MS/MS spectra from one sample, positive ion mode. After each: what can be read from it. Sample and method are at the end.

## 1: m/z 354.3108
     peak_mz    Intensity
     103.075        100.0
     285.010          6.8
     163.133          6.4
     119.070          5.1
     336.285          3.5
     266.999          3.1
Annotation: Reads as siloxane background ion. A better scan would help confirm this. (p = 0.93). tR 11.0 min.

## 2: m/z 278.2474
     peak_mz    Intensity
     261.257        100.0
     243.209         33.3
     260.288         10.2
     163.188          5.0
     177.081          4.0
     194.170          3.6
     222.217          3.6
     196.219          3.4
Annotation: Ion formula C18H32NO+; adduct and structure open. A better scan would help confirm this. Much of the strong signal is not assigned to this ion. tR 12.8 min.

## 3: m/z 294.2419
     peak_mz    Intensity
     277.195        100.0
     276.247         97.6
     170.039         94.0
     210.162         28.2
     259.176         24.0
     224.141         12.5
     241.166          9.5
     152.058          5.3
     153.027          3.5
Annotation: Ion formula probably C18H32NO2+. Much of the strong signal is not assigned to this ion. tR 11.9 min.

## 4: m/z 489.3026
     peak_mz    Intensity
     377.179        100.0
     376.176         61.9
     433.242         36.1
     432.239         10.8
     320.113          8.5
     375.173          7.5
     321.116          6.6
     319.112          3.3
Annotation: Ion formula probably C29H44O4P+. What was isolated is the M+2 isotope of that ion. tR 12.8 min.

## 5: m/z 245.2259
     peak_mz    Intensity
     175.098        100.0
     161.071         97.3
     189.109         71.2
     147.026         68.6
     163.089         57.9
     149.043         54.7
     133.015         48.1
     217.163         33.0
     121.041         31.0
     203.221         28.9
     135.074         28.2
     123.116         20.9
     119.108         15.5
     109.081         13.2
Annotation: Ion formula C18H29+; adduct and structure open. A better scan would help confirm this. Much of the strong signal is not assigned to this ion. tR 13.1 min.

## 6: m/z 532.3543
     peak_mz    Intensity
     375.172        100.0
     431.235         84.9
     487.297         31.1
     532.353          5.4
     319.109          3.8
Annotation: Precursor loses C2H7N to 487.297. Formula candidates: C31H51NO4P+ (95% of fragment height). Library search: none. tR 12.6 min.

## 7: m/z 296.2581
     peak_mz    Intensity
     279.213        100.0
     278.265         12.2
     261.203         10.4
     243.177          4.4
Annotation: Ion formula C18H34NO2+; adduct and structure open. A better scan would help confirm this. Much of the strong signal is not assigned to this ion. tR 11.6 min.

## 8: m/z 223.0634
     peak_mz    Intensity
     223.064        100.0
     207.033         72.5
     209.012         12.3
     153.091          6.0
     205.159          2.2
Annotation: Reads as siloxane background ion. (p = 0.95). tR 11.4 min.

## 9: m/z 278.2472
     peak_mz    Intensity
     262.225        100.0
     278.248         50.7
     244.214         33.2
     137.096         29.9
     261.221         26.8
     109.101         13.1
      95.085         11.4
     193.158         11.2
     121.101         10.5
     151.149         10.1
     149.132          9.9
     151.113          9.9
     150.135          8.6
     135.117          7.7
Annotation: Ion formula probably C18H32NO+. tR 10.9 min.

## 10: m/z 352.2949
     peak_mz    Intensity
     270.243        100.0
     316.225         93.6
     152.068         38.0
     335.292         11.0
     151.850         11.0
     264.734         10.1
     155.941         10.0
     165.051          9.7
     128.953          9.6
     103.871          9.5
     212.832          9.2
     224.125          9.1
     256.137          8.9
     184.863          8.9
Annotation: Ion formula probably C20H38N3O2+. A better scan would help confirm this. tR 10.9 min.

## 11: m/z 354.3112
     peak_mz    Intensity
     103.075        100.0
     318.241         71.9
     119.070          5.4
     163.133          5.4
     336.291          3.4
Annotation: Reads as siloxane background ion. A better scan would help confirm this. (p = 0.93). tR 12.1 min.

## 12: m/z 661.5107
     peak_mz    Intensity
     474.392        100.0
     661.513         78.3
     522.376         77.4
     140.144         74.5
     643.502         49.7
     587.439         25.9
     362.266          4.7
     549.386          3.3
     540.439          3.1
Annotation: Precursor loses H2O to 643.502. Fragments with one fitting formula: 140.144 C9H18N+. Formula candidates: C37H70N2NaO6+ (91% of fragment height). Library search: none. tR 10.8 min.

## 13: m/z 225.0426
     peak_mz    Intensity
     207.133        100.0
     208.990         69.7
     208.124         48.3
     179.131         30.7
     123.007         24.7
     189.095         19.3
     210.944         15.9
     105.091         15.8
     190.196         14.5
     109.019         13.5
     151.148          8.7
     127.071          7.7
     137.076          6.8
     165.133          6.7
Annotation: Fragments with one fitting formula: 105.091 C5H13O2+. No confident formula. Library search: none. tR 12.3 min.

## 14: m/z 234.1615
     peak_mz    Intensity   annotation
     234.162        100.0  precursor
     163.148         29.0
     198.185         22.5 C12H24NO+ (loss of HCl)
     181.159         17.4
      97.101         14.6     C7H13+
     114.091         10.3   C6H12NO+
     121.101          9.8     C9H13+
     100.076          7.1   C5H10NO+
     107.085          6.9     C8H11+
     111.080          6.8    C7H11O+
     205.123          6.5
      95.085          6.5     C7H11+
     128.107          6.0   C7H14NO+
     149.060          5.8
Annotation: Ion formula probably C12H25ClNO+. (p = 0.79). tR 10.5 min.

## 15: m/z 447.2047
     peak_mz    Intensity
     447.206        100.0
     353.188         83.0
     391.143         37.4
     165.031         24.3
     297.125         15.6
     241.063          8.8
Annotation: Precursor loses C4H8 to 391.143. Formula candidates: C21H37O6P2+ (93% of fragment height). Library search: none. tR 10.4 min.

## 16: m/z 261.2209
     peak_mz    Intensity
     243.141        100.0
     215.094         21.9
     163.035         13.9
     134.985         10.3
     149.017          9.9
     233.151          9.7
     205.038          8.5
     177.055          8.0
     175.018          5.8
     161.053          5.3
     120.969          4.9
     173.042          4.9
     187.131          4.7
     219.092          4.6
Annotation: Ion formula C18H29O+; adduct and structure open. A better scan would help confirm this. Much of the strong signal is not assigned to this ion. tR 10.4 min.

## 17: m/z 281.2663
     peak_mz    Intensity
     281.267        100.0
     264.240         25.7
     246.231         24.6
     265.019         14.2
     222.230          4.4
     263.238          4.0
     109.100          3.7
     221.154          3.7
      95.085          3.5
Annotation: Ion formula probably C18H34NO+. What was isolated is the M+1 isotope of that ion. tR 11.8 min.

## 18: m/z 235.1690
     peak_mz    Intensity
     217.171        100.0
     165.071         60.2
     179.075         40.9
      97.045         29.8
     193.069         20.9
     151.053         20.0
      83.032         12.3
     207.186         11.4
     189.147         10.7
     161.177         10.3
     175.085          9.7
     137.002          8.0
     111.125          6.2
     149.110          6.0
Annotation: Ion formula C15H23O2+; adduct and structure open. A better scan would help confirm this. Much of the strong signal is not assigned to this ion. tR 12.1 min.

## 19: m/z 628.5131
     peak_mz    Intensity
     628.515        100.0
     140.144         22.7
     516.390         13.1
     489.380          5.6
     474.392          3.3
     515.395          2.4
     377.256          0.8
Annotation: Formula candidates: C36H70NO7+ (94% of fragment height). If C36H70NO7+: fragments: 516.390 C28H54NO7+, 515.395 C29H55O7+, 489.380 C27H53O7+, 140.144 C9H18N+. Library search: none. tR 11.9 min.

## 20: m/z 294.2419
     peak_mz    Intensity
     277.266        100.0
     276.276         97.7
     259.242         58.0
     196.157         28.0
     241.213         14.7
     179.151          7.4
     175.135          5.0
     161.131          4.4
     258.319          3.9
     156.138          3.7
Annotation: Ion formula C18H32NO2+; adduct and structure open. A better scan would help confirm this. Much of the strong signal is not assigned to this ion. tR 10.8 min.

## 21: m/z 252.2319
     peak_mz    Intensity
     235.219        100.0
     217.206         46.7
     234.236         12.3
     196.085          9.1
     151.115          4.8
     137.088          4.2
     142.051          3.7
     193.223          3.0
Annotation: Ion formula C16H30NO+; adduct and structure open. A better scan would help confirm this. Much of the strong signal is not assigned to this ion. tR 12.3 min.

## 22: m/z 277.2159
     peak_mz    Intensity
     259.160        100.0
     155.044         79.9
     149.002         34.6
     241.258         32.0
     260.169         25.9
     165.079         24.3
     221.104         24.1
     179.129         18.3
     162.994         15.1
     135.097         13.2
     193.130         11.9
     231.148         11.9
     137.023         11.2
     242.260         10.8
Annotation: Ion formula C18H29O2+; adduct and structure open. A better scan would help confirm this. Much of the strong signal is not assigned to this ion. tR 11.7 min.

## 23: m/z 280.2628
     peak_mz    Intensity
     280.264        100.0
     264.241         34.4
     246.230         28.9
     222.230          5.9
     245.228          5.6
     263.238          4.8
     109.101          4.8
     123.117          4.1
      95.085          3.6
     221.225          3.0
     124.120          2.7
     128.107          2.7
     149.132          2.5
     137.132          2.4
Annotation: Ion formula C18H34NO+; adduct and structure open. A better scan would help confirm this. tR 13.1 min.

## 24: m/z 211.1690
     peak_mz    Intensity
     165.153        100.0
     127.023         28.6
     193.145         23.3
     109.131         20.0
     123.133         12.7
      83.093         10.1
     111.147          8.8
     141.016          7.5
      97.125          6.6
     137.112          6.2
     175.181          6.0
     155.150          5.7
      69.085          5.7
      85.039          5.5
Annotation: Ion formula C13H23O2+; adduct and structure open. A better scan would help confirm this. Much of the strong signal is not assigned to this ion. tR 11.5 min.

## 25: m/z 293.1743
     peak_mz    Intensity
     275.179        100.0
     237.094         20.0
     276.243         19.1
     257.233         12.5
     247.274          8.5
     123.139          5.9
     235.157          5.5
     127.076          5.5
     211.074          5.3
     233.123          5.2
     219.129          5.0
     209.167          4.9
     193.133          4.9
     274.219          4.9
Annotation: Ion formula probably C17H25O4+. A better scan would help confirm this. Much of the strong signal is not assigned to this ion. tR 13.0 min.

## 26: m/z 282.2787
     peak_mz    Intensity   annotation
     282.280        100.0  precursor
     247.243         32.3 C18H31+ (loss of H2O + NH3)
     265.254         31.1 C18H33O+ (loss of NH3)
      97.101         13.4     C7H13+
     135.117         10.9    C10H15+
     114.091         10.7   C6H12NO+
     149.133          9.9    C11H17+
     111.117          9.7     C8H15+
     128.107          8.7   C7H14NO+
      95.085          8.3     C7H11+
     163.149          7.6
     121.101          7.4     C9H13+
     109.101          7.1     C8H13+
     142.123          6.3   C8H16NO+
Annotation: Tentatively the lipid FA 18:1 amide (C18H35NO, [M+H]+). (p = 0.61). tR 12.9 min.

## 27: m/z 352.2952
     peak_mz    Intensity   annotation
     270.243        100.0 C16H32NO2+ (loss of C4H6N2)
     335.295         41.7
     130.087         25.5  C6H12NO2+
      95.086          8.8     C7H11+
     109.101          8.3     C8H13+
     316.226          7.9
     349.039          7.0
Annotation: Ion formula probably C20H38N3O2+. A better scan would help confirm this. (p = 0.72). tR 12.0 min.

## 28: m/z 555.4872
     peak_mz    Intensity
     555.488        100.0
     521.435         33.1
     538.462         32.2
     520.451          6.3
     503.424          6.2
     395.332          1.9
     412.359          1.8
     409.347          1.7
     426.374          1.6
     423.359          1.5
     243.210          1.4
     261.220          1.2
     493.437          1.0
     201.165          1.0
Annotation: Ion formula probably C36H63N2O2+. A better scan would help confirm this. tR 11.6 min.

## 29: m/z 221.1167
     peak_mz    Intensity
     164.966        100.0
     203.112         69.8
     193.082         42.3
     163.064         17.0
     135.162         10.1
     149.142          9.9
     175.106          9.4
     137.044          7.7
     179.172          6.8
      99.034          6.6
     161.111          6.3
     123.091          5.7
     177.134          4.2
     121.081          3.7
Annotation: Ion formula C13H17O3+; adduct and structure open. A better scan would help confirm this. Much of the strong signal is not assigned to this ion. tR 10.3 min.

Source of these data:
Species: Homo sapiens
Mass spectrometer: LTQ Orbitrap Velos
Treatment: MERS-CoV delta16 mutant infection
Method: lipidomics, positive mode
Time: 12 hours
Material: Calu-3 2B4 cells
Project: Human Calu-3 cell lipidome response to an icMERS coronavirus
